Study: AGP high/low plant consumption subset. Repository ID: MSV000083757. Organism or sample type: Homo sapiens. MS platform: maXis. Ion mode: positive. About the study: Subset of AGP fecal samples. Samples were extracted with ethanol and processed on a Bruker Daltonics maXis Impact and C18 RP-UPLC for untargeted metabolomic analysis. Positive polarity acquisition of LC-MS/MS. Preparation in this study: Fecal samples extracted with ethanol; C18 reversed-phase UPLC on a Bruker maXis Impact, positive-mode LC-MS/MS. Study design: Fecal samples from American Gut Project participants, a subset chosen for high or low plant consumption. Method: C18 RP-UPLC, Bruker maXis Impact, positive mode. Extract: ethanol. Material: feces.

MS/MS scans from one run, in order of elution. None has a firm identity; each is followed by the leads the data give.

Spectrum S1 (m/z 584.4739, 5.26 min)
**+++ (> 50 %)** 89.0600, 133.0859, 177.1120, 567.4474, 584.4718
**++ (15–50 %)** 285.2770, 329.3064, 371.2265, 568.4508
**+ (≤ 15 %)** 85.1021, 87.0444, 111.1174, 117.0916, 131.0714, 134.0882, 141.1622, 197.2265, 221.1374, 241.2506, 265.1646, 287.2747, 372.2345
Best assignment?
Tentatively CCCCCCCCCCCCCCOCCOCCOCCOCCOCCOCCOCCOCCO or a related isomer (C30H62O9, [M+NH4]+). Likely class: Organooxygen compounds.
Peak formulas, by exact mass: m/z 584.4718 C30H66NO9+ (precursor) | m/z 567.4474 C30H63O9+ loss of NH3 | m/z 371.2265 C16H35O9+ | m/z 287.2747 C21H35+ | m/z 265.1646 C12H25O6+ | m/z 197.2265 C14H29+ | m/z 177.1120 C8H17O4+ | m/z 133.0859 C6H13O3+ | m/z 131.0714 C6H11O3+ | m/z 117.0916 C6H13O2+ | m/z 111.1174 C8H15+ | m/z 89.0600 C4H9O2+ | m/z 87.0444 C4H7O2+ | m/z 85.1021 C6H13+
Ranked candidates for C30H62O9 [M+NH4]+: 42% CCCCCCCCCCCCCCOCCOCCOCCOCCOCCOCCOCCOCCO | 58% other

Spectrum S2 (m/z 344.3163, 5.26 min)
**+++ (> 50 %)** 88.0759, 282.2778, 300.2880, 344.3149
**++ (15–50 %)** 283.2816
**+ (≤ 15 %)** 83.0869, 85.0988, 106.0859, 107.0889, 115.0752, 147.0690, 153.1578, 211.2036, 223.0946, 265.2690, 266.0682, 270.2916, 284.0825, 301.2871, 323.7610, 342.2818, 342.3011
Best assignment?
Best ion formula, uncertain: C20H42NO3+.

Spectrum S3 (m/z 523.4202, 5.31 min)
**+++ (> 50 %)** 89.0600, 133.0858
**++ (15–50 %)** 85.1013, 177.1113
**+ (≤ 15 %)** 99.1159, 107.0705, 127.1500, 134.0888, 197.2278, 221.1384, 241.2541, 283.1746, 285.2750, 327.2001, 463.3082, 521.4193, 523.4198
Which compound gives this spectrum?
Likely formula C28H58O8 ([M+H]+, ion C28H59O8+). Likely class: Organooxygen compounds. This scan alone may not settle the call.
Peak formulas, by exact mass: m/z 523.4198 C28H59O8+ (precursor) | m/z 327.2001 C14H31O8+ | m/z 283.1746 C12H27O7+ | m/z 107.0705 C4H11O3+ | m/z 85.1013 C6H13+
Ranked candidates for C28H58O8 [M+H]+: 43% CCCCCCCCCCCCCCOCCOCCOCCOCCOCCOCCOCCO | 57% other

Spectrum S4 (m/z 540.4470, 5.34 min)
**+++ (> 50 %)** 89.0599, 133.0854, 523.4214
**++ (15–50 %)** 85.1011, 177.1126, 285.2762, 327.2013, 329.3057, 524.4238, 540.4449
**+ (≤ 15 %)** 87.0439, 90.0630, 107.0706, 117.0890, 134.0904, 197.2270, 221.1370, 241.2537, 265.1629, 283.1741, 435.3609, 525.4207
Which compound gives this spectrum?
Tentatively CCCCCCCCCCCCCCOCCOCCOCCOCCOCCOCCOCCO or a related isomer (C28H58O8, [M+NH4]+). Likely class: Organooxygen compounds.
Peak formulas, by exact mass: m/z 540.4449 C28H62NO8+ (precursor) | m/z 523.4214 C28H59O8+ loss of NH3 | m/z 327.2013 C14H31O8+ | m/z 283.1741 C12H27O7+ | m/z 241.2537 C16H33O+ | m/z 197.2270 C14H29+ | m/z 107.0706 C4H11O3+ | m/z 87.0439 C4H7O2+ | m/z 85.1011 C6H13+
Ranked candidates for C28H58O8 [M+NH4]+: 47% CCCCCCCCCCCCCCOCCOCCOCCOCCOCCOCCOCCO | 53% other

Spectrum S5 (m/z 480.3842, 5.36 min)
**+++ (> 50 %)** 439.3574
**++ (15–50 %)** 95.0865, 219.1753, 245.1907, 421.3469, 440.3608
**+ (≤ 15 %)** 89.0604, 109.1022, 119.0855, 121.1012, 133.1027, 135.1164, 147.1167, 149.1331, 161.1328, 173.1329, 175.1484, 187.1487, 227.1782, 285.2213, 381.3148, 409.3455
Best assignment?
Candidate ion formulas, none certain: C32H50NO2+, score 0.70. If C32H50NO2+: main product ions: 439.3574 C30H47O2+, 421.3469 C30H45O+, 409.3455 C29H45O+, 381.3148 C27H41O+, 285.2213 C20H29O+, 245.1907 C17H25O+, 219.1753 C15H23O+, 187.1487 C14H19+, 175.1484 C13H19+, 173.1329 C13H17+, 161.1328 C12H17+, 149.1331 C11H17+, 147.1167 C11H15+, 135.1164 C10H15+, 121.1012 C9H13+, 119.0855 C9H11+, 109.1022 C8H13+, 95.0865 C7H11+.

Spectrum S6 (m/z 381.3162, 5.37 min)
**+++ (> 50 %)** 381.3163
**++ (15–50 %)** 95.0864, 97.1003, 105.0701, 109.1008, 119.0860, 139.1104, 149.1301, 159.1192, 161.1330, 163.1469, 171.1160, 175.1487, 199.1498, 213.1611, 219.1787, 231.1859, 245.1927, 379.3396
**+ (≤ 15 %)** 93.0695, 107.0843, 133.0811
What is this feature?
Low-mass fragments fit 161.1330 C12H17+, 119.0860 C9H11+, 109.1008 C8H13+, 105.0701 C8H9+, 93.0695 C7H9+.

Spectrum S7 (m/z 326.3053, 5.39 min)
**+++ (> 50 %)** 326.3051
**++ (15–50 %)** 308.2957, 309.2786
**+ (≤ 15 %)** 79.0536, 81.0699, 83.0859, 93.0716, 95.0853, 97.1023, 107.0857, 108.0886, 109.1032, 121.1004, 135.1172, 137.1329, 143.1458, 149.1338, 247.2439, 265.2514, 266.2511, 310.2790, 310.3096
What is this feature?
Tentatively the lipid NAE 18:1 (C20H39NO2, [M+H]+).
Peak formulas, by exact mass: m/z 326.3051 C20H40NO2+ (precursor) | m/z 309.2786 C20H37O2+ loss of NH3 | m/z 308.2957 C20H38NO+ loss of H2O | m/z 137.1329 C10H17+ | m/z 135.1172 C10H15+ | m/z 121.1004 C9H13+ | m/z 107.0857 C8H11+ | m/z 95.0853 C7H11+ | m/z 83.0859 C6H11+ | m/z 81.0699 C6H9+ | m/z 79.0536 C6H7+

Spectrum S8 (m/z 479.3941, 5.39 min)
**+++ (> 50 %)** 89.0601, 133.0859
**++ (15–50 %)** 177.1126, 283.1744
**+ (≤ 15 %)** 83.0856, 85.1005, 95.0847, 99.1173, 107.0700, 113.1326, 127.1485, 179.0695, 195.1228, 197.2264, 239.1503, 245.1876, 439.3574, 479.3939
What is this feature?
Tentatively 3,6,9,12,15,18-Hexaoxadotriacontan-1-ol, CCCCCCCCCCCCCCOCCOCCOCCOCCOCCOCCO or a related isomer (C26H54O7, [M+H]+). Likely class: Organooxygen compounds.
Peak formulas, by exact mass: m/z 479.3939 C26H55O7+ (precursor) | m/z 283.1744 C12H27O7+ | m/z 239.1503 C10H23O6+ | m/z 197.2264 C14H29+ | m/z 195.1228 C8H19O5+ | m/z 127.1485 C9H19+ | m/z 113.1326 C8H17+ | m/z 107.0700 C4H11O3+ | m/z 99.1173 C7H15+ | m/z 95.0847 C7H11+ | m/z 85.1005 C6H13+ | m/z 83.0856 C6H11+
Ranked candidates for C26H54O7 [M+H]+: 35% 3,6,9,12,15,18-Hexaoxadotriacontan-1-ol, CCCCCCCCCCCCCCOCCOCCOCCOCCOCCOCCO | 65% other

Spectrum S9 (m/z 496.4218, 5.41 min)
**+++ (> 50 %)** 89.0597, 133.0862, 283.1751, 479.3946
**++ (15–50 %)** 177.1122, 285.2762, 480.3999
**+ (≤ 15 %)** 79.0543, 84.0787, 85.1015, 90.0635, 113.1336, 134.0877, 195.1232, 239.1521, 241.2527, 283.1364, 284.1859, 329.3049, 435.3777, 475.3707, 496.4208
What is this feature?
Tentatively 3,6,9,12,15,18-Hexaoxadotriacontan-1-ol, CCCCCCCCCCCCCCOCCOCCOCCOCCOCCOCCO or a related isomer (C26H54O7, [M+NH4]+). Likely class: Organooxygen compounds.
Peak formulas, by exact mass: m/z 496.4208 C26H58NO7+ (precursor) | m/z 479.3946 C26H55O7+ loss of NH3 | m/z 283.1751 C12H27O7+ | m/z 241.2527 C16H33O+ | m/z 195.1232 C8H19O5+ | m/z 85.1015 C6H13+ | m/z 79.0543 C6H7+
Ranked candidates for C26H54O7 [M+NH4]+: 38% 3,6,9,12,15,18-Hexaoxadotriacontan-1-ol, CCCCCCCCCCCCCCOCCOCCOCCOCCOCCOCCO | 62% other

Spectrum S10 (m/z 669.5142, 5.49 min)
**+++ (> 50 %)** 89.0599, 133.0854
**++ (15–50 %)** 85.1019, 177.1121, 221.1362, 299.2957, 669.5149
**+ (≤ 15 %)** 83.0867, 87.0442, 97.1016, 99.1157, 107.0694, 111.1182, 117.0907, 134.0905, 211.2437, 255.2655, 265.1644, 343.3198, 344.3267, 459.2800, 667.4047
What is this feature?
Tentatively CCCCCCCCCCCCCCCOCCOCCOCCOCCOCCOCCOCCOCCOCCOCCO or a related isomer (C35H72O11, [M+H]+). Likely class: Organooxygen compounds.
Peak formulas, by exact mass: m/z 669.5149 C35H73O11+ (precursor) | m/z 459.2800 C20H43O11+ | m/z 343.3198 C21H43O3+ | m/z 299.2957 C19H39O2+ | m/z 265.1644 C12H25O6+ | m/z 177.1121 C8H17O4+ | m/z 133.0854 C6H13O3+ | m/z 117.0907 C6H13O2+ | m/z 97.1016 C7H13+ | m/z 89.0599 C4H9O2+ | m/z 87.0442 C4H7O2+ | m/z 85.1019 C6H13+
Ranked candidates for C35H72O11 [M+H]+: 38% CCCCCCCCCCCCCCCOCCOCCOCCOCCOCCOCCOCCOCCOCCOCCO | 62% other

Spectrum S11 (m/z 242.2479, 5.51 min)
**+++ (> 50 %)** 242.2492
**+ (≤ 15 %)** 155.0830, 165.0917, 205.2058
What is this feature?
Ion formula C15H32NO+; adduct and structure open. This scan alone may not settle the call.

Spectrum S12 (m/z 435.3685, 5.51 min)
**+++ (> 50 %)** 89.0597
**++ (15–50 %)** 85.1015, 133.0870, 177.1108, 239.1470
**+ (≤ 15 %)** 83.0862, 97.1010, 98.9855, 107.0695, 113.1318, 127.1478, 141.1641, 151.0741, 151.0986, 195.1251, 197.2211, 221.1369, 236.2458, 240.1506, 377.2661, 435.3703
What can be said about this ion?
Best ion formula, uncertain: C24H51O6+. This spectrum alone may not be enough to confirm it.
Peak formulas, by exact mass: m/z 435.3703 C24H51O6+ (precursor) | m/z 141.1641 C10H21+ | m/z 127.1478 C9H19+ | m/z 113.1318 C8H17+ | m/z 107.0695 C4H11O3+ | m/z 97.1010 C7H13+ | m/z 85.1015 C6H13+ | m/z 83.0862 C6H11+
Ranked candidates for C24H50O6 [M+H]+: 30% CCCCCCCCCCCCCCOCCOCCOCCOCCOCCO | 70% other

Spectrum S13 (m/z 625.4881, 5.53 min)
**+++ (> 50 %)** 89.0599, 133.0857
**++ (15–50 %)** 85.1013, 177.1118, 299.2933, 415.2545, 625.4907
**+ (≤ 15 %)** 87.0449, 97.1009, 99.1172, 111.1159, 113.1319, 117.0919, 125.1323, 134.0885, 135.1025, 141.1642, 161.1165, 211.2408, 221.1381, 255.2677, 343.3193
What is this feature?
Tentatively CCCCCCCCCCCCCCCOCCOCCOCCOCCOCCOCCOCCOCCOCCO or a related isomer (C33H68O10, [M+H]+).
Peak formulas, by exact mass: m/z 625.4907 C33H69O10+ (precursor) | m/z 415.2545 C18H39O10+ | m/z 343.3193 C21H43O3+ | m/z 299.2933 C19H39O2+ | m/z 255.2677 C17H35O+ | m/z 221.1381 C10H21O5+ | m/z 177.1118 C8H17O4+ | m/z 161.1165 C8H17O3+ | m/z 141.1642 C10H21+ | m/z 135.1025 C6H15O3+ | m/z 133.0857 C6H13O3+ | m/z 125.1323 C9H17+ | m/z 117.0919 C6H13O2+ | m/z 113.1319 C8H17+ | m/z 99.1172 C7H15+ | m/z 97.1009 C7H13+ | m/z 89.0599 C4H9O2+ | m/z 87.0449 C4H7O2+ | m/z 85.1013 C6H13+
Ranked candidates for C33H68O10 [M+H]+: 37% CCCCCCCCCCCCCCCOCCOCCOCCOCCOCCOCCOCCOCCOCCO | 63% other

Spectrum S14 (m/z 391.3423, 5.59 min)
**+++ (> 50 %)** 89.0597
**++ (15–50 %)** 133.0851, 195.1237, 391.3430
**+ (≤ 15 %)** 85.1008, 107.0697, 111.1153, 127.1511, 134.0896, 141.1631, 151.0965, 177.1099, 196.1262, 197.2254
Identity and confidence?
Low-mass fragments fit 107.0697 C4H11O3+, 89.0597 C4H9O2+, 85.1008 C6H13+.

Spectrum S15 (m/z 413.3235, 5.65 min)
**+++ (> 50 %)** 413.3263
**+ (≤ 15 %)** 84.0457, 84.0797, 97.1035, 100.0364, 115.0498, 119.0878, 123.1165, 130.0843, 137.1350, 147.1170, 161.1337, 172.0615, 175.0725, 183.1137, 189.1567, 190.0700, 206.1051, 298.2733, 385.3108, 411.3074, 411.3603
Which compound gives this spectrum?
Low-mass fragments fit 147.1170 C11H15+, 123.1165 C9H15+, 115.0498 C4H7N2O2+.

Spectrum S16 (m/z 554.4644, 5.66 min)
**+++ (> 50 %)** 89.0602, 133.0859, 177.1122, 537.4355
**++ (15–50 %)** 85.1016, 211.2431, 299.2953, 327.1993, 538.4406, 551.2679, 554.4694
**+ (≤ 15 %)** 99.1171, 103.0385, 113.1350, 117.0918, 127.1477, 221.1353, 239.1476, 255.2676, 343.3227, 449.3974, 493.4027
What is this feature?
Tentatively CCCCCCCCCCCCCCCOCCOCCOCCOCCOCCOCCOCCO or a related isomer (C29H60O8, [M+NH4]+). Likely class: Organooxygen compounds.
Peak formulas, by exact mass: m/z 554.4694 C29H64NO8+ (precursor) | m/z 537.4355 C29H61O8+ loss of NH3 | m/z 299.2953 C19H39O2+ | m/z 255.2676 C17H35O+ | m/z 211.2431 C15H31+ | m/z 127.1477 C9H19+ | m/z 117.0918 C6H13O2+ | m/z 103.0385 C4H7O3+ | m/z 99.1171 C7H15+ | m/z 85.1016 C6H13+
Ranked candidates for C29H60O8 [M+NH4]+: 63% CCCCCCCCCCCCCCCOCCOCCOCCOCCOCCOCCOCCO | 37% other

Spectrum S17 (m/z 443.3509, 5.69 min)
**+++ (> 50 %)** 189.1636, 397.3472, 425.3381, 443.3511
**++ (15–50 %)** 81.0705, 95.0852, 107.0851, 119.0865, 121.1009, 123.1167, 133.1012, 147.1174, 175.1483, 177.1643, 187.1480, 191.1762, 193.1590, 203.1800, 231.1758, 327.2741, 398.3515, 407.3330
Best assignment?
Likely formula C29H46O3 ([M+H]+, ion C29H47O3+).
Peak formulas, by exact mass: m/z 443.3511 C29H47O3+ (precursor) | m/z 407.3330 C29H43O+ loss of 2 H2O | m/z 397.3472 C28H45O+ loss of CH2O2 | m/z 203.1800 C15H23+ | m/z 193.1590 C13H21O+ | m/z 189.1636 C14H21+ | m/z 187.1480 C14H19+ | m/z 177.1643 C13H21+ | m/z 175.1483 C13H19+ | m/z 147.1174 C11H15+ | m/z 133.1012 C10H13+ | m/z 123.1167 C9H15+ | m/z 121.1009 C9H13+ | m/z 119.0865 C9H11+ | m/z 107.0851 C8H11+ | m/z 95.0852 C7H11+ | m/z 81.0705 C6H9+

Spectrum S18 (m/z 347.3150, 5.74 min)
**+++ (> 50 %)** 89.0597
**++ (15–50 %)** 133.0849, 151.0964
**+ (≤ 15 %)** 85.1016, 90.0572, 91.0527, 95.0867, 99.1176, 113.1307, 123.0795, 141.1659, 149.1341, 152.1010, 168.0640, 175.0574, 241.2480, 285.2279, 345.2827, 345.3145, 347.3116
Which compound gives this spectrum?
Low-mass fragments fit 99.1176 C7H15+, 89.0597 C4H9O2+, 85.1016 C6H13+.

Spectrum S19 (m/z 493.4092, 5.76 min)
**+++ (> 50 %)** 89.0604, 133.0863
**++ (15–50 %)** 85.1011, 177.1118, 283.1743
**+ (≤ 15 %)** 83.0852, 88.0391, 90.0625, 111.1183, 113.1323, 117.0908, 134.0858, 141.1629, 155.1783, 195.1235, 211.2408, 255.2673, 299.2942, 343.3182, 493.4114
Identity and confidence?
Tentatively CCCCCCCCCCCCCCCOCCOCCOCCOCCOCCOCCO or a related isomer (C27H56O7, [M+H]+). Likely class: Organooxygen compounds.
Peak formulas, by exact mass: m/z 493.4114 C27H57O7+ (precursor) | m/z 299.2942 C19H39O2+ | m/z 283.1743 C12H27O7+ | m/z 255.2673 C17H35O+ | m/z 195.1235 C8H19O5+ | m/z 141.1629 C10H21+ | m/z 117.0908 C6H13O2+ | m/z 113.1323 C8H17+ | m/z 85.1011 C6H13+ | m/z 83.0852 C6H11+
Ranked candidates for C27H56O7 [M+H]+: 53% CCCCCCCCCCCCCCCOCCOCCOCCOCCOCCOCCO | 47% other

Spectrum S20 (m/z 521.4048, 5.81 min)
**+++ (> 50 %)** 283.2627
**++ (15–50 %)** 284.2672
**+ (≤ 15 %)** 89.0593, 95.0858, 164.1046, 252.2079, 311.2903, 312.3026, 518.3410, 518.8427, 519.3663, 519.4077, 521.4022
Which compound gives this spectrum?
Tentatively CCCCCCCCCCCCCCCC(=O)OCCOCCOCCOCCOCCOCCO or a related isomer (C28H56O8, [M+H]+). Likely class: Fatty Acyls.
Peak formulas, by exact mass: m/z 521.4022 C28H57O8+ (precursor) | m/z 283.2627 C18H35O2+ | m/z 95.0858 C7H11+
Ranked candidates for C28H56O8 [M+H]+: 62% CCCCCCCCCCCCCCCC(=O)OCCOCCOCCOCCOCCOCCO | 38% other

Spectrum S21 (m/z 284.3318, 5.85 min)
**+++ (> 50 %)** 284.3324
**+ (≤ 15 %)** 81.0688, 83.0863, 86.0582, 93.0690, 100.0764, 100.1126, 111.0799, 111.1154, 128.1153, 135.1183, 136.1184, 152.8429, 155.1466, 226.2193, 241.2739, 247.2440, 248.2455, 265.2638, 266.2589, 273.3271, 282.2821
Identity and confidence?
Ion formula C19H42N+; adduct and structure open. This scan alone may not settle the call.

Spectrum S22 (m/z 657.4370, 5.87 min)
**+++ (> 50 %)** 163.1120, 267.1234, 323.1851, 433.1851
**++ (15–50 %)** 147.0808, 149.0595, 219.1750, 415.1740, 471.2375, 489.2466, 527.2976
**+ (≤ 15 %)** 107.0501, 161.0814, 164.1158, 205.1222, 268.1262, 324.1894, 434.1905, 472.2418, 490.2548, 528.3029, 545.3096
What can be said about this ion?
Tentatively CC(C)(C)c1cc(CCC(=O)OCC(CO)(CO)COC(=O)CCc2cc(C(C)(C)C)c(O)c(C(C)(C)C)c2)cc(C(C)(C)C)c1O (C39H60O8, [M+H]+). Likely class: Benzene and substituted derivatives.
Peak formulas, by exact mass: m/z 545.3096 C31H45O8+ | m/z 490.2548 C27H38O8+• | m/z 489.2466 C27H37O8+ | m/z 471.2375 C27H35O7+ | m/z 433.1851 C23H29O8+ | m/z 415.1740 C23H27O7+ | m/z 323.1851 C18H27O5+ | m/z 267.1234 C14H19O5+ | m/z 219.1750 C15H23O+ | m/z 205.1222 C13H17O2+ | m/z 163.1120 C11H15O+ | m/z 161.0814 C7H13O4+ | m/z 149.0595 C9H9O2+ | m/z 147.0808 C10H11O+ | m/z 107.0501 C7H7O+
Ranked candidates for C39H60O8 [M+H]+: 62% CC(C)(C)c1cc(CCC(=O)OCC(CO)(CO)COC(=O)CCc2cc(C(C)(C)C)c(O)c(C(C)(C)C)c2)cc(C(C)(C)C)c1O | 7% CC(C)(C)c1cc(CCC(=O)OCC(C)(COC(=O)CCc2cc(C(C)(C)C)c(O)c(C(C)(C)C)c2)C(O)O)cc(C(C)(C)C)c1O | 31% other
